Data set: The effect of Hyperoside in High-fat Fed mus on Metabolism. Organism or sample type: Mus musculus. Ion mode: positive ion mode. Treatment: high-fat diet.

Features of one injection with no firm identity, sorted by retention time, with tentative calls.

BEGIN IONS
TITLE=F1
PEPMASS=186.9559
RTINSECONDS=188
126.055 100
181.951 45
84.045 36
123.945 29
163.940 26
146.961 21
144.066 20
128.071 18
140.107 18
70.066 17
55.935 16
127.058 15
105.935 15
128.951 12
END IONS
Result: Reads as iron adduct ion (FeC4H5NO4+). Estimated probability 0.87.

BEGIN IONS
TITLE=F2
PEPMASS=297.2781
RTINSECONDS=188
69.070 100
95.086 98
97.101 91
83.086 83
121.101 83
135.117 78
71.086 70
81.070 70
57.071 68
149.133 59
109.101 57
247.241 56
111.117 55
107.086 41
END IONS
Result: Tentatively the lipid FA 18:1 methyl ester (C19H36O2, [M+H]+). Estimated probability 0.63.
Peak assignments: 247.241: C18H31+ loss of CH6O2; 149.133: C11H17+ loss of C8H20O2; 135.117: C10H15+ loss of C9H22O2; 121.101: C9H13+ loss of C10H24O2; 111.117: C8H15+ loss of C11H22O2; 109.101: C8H13+ loss of C11H24O2; 107.086: C8H11+ loss of C11H26O2; 97.101: C7H13+; 95.086: C7H11+; 83.086: C6H11+; 81.070: C6H9+; 71.086: C5H11+; 69.070: C5H9+; 57.071: C4H9+

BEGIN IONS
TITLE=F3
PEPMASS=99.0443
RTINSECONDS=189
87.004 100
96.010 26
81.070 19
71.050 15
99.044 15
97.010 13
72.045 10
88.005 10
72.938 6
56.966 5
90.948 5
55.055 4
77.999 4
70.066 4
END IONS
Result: Ion formula probably C5H7O2+. Some main peaks are unassigned, so the spectrum may be mixed.

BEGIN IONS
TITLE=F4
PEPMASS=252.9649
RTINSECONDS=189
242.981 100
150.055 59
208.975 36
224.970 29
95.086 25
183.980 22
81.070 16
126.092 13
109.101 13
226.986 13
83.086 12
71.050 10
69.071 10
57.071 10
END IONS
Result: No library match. No formula scored well. Losses from the precursor: CO to 224.970, CO2 to 208.975.

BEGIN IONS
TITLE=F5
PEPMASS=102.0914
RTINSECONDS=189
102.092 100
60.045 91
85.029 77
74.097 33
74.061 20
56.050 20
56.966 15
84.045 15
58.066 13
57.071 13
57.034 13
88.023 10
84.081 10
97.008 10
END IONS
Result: Ion formula probably C5H12NO+. Estimated probability 0.87.
Peak assignments: 102.092: C5H12NO+ (precursor); 84.081: C5H10N+ loss of H2O; 74.097: C4H12N+ loss of CO; 74.061: C3H8NO+ loss of C2H4; 60.045: C2H6NO+ loss of C3H6; 58.066: C3H8N+ loss of C2H4O; 57.071: C4H9+ loss of CH3NO; 57.034: C3H5O+ loss of C2H7N; 56.050: C3H6N+ loss of C2H6O

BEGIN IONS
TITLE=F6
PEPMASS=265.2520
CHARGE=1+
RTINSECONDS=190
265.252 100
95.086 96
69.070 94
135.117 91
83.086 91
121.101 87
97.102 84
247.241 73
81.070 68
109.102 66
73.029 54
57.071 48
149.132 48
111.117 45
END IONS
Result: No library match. No formula scored well. Losses from the precursor: H2O to 247.241. Fragments with one fitting formula: 149.132 C11H17+, 135.117 C10H15+, 121.101 C9H13+, 111.117 C8H15+, 109.102 C8H13+, 97.102 C7H13+, 95.086 C7H11+, 83.086 C6H11+, 81.070 C6H9+.

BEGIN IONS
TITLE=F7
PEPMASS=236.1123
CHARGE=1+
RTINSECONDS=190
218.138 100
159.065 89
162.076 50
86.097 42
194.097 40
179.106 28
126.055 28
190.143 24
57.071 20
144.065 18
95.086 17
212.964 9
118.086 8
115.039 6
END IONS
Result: C9H18NO6+; most likely C9H17NO6 as [M+H]+. No structure assigned. Estimated probability 0.83.
Peak assignments: 162.076: C6H12NO4+ loss of C3H6O2; 159.065: C7H11O4+ loss of C2H7NO2; 144.065: C6H10NO3+ loss of C3H8O3; 126.055: C6H8NO2+ loss of C3H10O4; 118.086: C5H12NO2+ loss of C4H6O4; 115.039: C5H7O3+ loss of C4H11NO3; 95.086: C7H11+ loss of C2H7NO6; 86.097: C5H12N+ loss of C4H6O6; 57.071: C4H9+ loss of C5H9NO6

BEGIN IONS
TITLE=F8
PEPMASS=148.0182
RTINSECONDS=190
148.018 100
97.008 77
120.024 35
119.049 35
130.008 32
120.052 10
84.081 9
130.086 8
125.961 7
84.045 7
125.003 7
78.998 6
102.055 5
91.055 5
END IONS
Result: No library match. No formula scored well. Losses from the precursor: H2O to 130.008, CO to 120.024.

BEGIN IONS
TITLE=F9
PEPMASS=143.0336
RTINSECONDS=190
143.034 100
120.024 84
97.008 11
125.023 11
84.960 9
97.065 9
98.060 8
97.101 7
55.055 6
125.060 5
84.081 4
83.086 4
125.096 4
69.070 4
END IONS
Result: C6H7O4+; most likely C6H6O4 as [M+H]+. No structure assigned.

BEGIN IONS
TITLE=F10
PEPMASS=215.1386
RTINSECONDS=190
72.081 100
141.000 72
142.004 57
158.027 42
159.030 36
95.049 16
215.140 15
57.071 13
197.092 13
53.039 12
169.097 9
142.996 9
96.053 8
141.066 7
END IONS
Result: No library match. No formula scored well. Fragments with one fitting formula: 169.097 C8H13N2O2+, 141.066 C6H9N2O2+, 95.049 C6H7O+.

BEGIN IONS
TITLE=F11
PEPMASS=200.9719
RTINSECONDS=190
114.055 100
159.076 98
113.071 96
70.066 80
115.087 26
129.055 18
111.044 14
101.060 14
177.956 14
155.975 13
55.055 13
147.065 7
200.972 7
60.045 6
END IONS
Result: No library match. No formula scored well.

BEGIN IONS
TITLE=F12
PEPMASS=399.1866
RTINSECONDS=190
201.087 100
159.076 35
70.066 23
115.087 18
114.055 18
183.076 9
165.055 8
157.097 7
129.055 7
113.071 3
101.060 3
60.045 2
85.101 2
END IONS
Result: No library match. Candidate ion formulas, none certain: C17H27N4O7+, score 0.38. Fragments with one fitting formula: 159.076 C6H11N2O3+, 157.097 C7H13N2O2+, 129.055 C6H9O3+, 115.087 C5H11N2O+, 114.055 C5H8NO2+.

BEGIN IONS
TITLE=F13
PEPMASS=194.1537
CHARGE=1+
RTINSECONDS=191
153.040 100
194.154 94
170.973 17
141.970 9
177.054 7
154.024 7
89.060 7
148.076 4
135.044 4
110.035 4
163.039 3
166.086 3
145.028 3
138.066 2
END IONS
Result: Ion formula probably C12H20NO+. This spectrum alone may not be enough to confirm it.

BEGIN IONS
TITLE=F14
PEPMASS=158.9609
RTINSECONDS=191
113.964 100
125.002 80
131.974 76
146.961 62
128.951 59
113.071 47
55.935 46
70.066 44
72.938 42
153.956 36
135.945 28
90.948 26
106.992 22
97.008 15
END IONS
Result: Likely inorganic or metal-containing ion. Estimated probability 0.80.

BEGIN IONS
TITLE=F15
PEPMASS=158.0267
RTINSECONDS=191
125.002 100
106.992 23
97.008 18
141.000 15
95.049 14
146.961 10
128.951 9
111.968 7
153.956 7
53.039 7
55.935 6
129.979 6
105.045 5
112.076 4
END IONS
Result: Ion formula probably C6H8NO2S+. Some main peaks are unassigned, so the spectrum may be mixed.

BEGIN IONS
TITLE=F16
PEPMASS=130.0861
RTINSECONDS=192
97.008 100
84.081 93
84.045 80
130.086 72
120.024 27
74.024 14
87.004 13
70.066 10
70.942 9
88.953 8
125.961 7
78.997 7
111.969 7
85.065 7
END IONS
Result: Composition C6H12NO2+; not identified further. Estimated probability 1.00.
Peak assignments: 130.086: C6H12NO2+ (precursor); 85.065: C5H9O+ loss of CH3NO; 84.081: C5H10N+ loss of CH2O2; 84.045: C4H6NO+ loss of C2H6O; 74.024: C2H4NO2+ loss of C4H8; 70.066: C4H8N+ loss of C2H4O2
Chance of each structure for C6H11NO2 [M+H]+: Pipecolic acid, O=C(O)C1CCCCN1 14%; 2-iminohexanoic acid, CCCCC(=N)C(=O)O 4%; 2-imino-3-methylpentanoic acid, CCC(C)C(=N)C(=O)O 3%; something else 79%

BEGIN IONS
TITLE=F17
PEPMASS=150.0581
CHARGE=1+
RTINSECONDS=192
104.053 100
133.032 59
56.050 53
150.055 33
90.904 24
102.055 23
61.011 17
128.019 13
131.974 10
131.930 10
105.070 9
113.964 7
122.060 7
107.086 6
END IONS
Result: Tentatively Methionine, CSCCC(N)C(=O)O or a related isomer (C5H11NO2S, [M+H]+). Likely class: Carboxylic acids and derivatives. Estimated probability 0.70.
Peak assignments: 133.032: C5H9O2S+ loss of NH3; 104.053: C4H10NS+ loss of CH2O2; 102.055: C4H8NO2+ loss of CH4S; 61.011: C2H5S+ loss of C3H7NO2; 56.050: C3H6N+ loss of C2H6O2S
Chance of each structure for C5H11NO2S [M+H]+: Methionine, CSCCC(N)C(=O)O 44%; something else 56%

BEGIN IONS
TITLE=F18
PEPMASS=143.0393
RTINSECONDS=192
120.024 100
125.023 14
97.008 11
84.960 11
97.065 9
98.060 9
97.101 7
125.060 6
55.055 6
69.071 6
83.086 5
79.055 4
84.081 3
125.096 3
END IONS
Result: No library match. No formula scored well. Fragments with one fitting formula: 98.060 C5H8NO+, 97.065 C6H9O+.

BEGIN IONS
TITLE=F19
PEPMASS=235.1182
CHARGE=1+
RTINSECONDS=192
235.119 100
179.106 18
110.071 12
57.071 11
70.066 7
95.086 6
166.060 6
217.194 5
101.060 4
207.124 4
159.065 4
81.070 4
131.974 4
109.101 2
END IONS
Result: Ion formula probably C11H15N4O2+. Likely class: Carboxylic acids and derivatives. Estimated probability 0.56.
Peak assignments: 235.119: C11H15N4O2+ (precursor); 207.124: C10H15N4O+ loss of CO; 166.060: C7H8N3O2+ loss of C4H7N; 110.071: C5H8N3+ loss of C6H7NO2; 109.101: C8H13+ loss of C3H2N4O2; 101.060: C5H9O2+ loss of C6H6N4; 95.086: C7H11+ loss of C4H4N4O2; 81.070: C6H9+ loss of C5H6N4O2; 70.066: C4H8N+ loss of C7H7N3O2; 57.071: C4H9+ loss of C7H6N4O2

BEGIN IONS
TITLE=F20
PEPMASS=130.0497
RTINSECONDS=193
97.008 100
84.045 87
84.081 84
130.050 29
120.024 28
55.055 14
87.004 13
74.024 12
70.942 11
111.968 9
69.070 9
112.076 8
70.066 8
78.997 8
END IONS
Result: Composition C5H8NO3+; not identified further.

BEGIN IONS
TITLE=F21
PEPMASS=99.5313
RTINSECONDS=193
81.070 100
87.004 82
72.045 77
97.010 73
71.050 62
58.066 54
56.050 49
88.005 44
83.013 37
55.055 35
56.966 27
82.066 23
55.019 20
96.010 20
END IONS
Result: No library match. No formula scored well.

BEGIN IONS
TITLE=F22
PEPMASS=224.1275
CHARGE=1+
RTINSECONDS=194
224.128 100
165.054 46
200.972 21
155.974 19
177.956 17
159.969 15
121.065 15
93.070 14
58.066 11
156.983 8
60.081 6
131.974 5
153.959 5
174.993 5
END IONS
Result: Ion formula probably C12H18NO3+. Estimated probability 0.66.
Peak assignments: 224.128: C12H18NO3+ (precursor); 165.054: C9H9O3+ loss of C3H9N; 121.065: C8H9O+ loss of C4H9NO2; 93.070: C7H9+ loss of C5H9NO3; 60.081: C3H10N+ loss of C9H8O3; 58.066: C3H8N+ loss of C9H10O3

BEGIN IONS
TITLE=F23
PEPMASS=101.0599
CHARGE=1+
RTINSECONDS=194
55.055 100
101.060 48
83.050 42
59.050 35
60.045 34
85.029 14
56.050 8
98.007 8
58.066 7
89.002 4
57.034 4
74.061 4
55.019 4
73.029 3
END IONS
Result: Tentatively 5-valerolactone, O=C1CCCCO1 or a related isomer (C5H8O2, [M+H]+). Estimated probability 0.52.
Peak assignments: 101.060: C5H9O2+ (precursor); 85.029: C4H5O2+ loss of CH4; 83.050: C5H7O+ loss of H2O; 59.050: C3H7O+ loss of C2H2O; 57.034: C3H5O+ loss of C2H4O; 55.055: C4H7+ loss of CH2O2
Chance of each structure for C5H8O2 [M+H]+: 5-valerolactone, O=C1CCCCO1 36%; Gamma-Valerolactone, CC1CCC(=O)O1 6%; 4-pentenoic acid, C=CCCC(=O)O 4%; something else 54%

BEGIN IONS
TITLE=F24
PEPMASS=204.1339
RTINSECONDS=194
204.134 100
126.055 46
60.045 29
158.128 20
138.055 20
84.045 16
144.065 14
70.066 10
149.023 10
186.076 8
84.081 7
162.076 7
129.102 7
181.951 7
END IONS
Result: Ion formula probably C8H18N3O3+. Estimated probability 0.74.
Peak assignments: 204.134: C8H18N3O3+ (precursor); 158.128: C7H16N3O+ loss of CH2O2; 144.065: C6H10NO3+ loss of C2H8N2; 129.102: C6H13N2O+ loss of C2H5NO2; 126.055: C6H8NO2+ loss of C2H10N2O; 84.081: C5H10N+ loss of C3H8N2O3; 84.045: C4H6NO+ loss of C4H12N2O2; 70.066: C4H8N+ loss of C4H10N2O3; 60.045: C2H6NO+ loss of C6H12N2O2

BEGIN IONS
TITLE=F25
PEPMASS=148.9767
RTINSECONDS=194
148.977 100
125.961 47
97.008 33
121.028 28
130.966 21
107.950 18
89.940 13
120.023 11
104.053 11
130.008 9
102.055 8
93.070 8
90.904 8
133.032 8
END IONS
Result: Reads as iron adduct ion (FeC2H7NO3+). Estimated probability 0.97.

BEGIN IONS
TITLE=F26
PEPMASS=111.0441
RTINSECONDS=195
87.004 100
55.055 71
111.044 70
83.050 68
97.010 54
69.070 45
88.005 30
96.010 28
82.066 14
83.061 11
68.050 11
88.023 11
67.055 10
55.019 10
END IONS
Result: C6H7O2+; most likely C6H6O2 as [M+H]+. No structure assigned.

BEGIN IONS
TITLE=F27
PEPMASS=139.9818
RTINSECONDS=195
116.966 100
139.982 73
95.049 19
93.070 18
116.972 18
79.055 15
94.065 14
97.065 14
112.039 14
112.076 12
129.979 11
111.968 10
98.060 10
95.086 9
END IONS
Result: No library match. No formula scored well.

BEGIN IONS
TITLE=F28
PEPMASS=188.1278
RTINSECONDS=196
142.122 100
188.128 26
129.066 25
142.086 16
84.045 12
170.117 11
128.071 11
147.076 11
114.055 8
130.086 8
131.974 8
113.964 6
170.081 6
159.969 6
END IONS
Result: C9H18NO3+; most likely C9H17NO3 as [M+H]+. No structure assigned. Likely class: Carboxylic acids and derivatives. Estimated probability 0.80.
Peak assignments: 188.128: C9H18NO3+ (precursor); 170.117: C9H16NO2+ loss of H2O; 142.122: C8H16NO+ loss of CH2O2; 142.086: C7H12NO2+ loss of C2H6O; 130.086: C6H12NO2+ loss of C3H6O; 128.071: C6H10NO2+ loss of C3H8O; 114.055: C5H8NO2+ loss of C4H10O; 84.045: C4H6NO+ loss of C5H12O2

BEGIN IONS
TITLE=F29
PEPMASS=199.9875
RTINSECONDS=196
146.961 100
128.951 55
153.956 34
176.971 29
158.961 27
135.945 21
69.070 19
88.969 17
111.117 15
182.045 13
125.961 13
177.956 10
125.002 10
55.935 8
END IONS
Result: Likely inorganic or metal-containing ion. Estimated probability 0.80.
